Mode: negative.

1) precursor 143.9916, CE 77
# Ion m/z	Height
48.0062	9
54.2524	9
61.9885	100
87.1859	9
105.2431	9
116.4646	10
Probably not a sample metabolite as such: salt cluster ion, C2H3NO5Na-. This scan alone may not settle the call. Estimated probability 0.95. Retention 591 s.

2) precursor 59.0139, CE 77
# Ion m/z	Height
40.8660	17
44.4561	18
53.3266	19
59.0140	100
Ion formula C2H3O2-; adduct and structure open. This scan alone may not settle the call. Retention 591 s.

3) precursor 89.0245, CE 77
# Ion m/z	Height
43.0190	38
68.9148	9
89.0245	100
Ion formula C3H5O3-; adduct and structure open. This scan alone may not settle the call. Estimated probability 0.98. Retention 592 s.
Fragment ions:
m/z 43.0190 C2H3O-
m/z 89.0245 precursor

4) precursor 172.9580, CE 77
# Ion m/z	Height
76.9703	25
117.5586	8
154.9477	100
Ion formula C2H5O5S2-; adduct and structure open. This scan alone may not settle the call. Estimated probability 0.93. Retention 592 s.
Fragment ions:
m/z 76.9703 CHO2S-
m/z 154.9477 C2H3O4S2-

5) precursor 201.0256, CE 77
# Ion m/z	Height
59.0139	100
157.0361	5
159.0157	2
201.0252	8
Ranked ion formulas (unconfirmed): C5H13O4S2- 0.20. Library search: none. Retention 592 s.

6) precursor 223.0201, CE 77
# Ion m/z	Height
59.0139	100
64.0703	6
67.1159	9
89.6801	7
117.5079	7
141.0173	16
Probably not a sample metabolite as such: salt cluster ion, C6H9O6Na2-. This scan alone may not settle the call. Estimated probability 0.95. Retention 592 s.

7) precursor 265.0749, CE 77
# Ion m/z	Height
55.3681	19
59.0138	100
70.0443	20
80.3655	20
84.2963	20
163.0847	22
Best ion formula, uncertain: C10H17O6S-. Much of the strong signal is not assigned to this ion. Retention 592 s.

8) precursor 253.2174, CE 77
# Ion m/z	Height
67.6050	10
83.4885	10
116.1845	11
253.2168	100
Ion formula C16H29O2-; adduct and structure open. This scan alone may not settle the call. Retention 592 s.

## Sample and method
Sample origin: Escherichia coli
Acquired on: Thermo Orbitrap Exploris 240
Preparation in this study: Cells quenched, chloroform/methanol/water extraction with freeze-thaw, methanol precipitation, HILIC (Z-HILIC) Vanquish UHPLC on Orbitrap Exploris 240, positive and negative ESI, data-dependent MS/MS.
Sample metadata: material: bacterial cell pellet; strain: clinical isolate; time: 2 h; dose: 4x MIC
Data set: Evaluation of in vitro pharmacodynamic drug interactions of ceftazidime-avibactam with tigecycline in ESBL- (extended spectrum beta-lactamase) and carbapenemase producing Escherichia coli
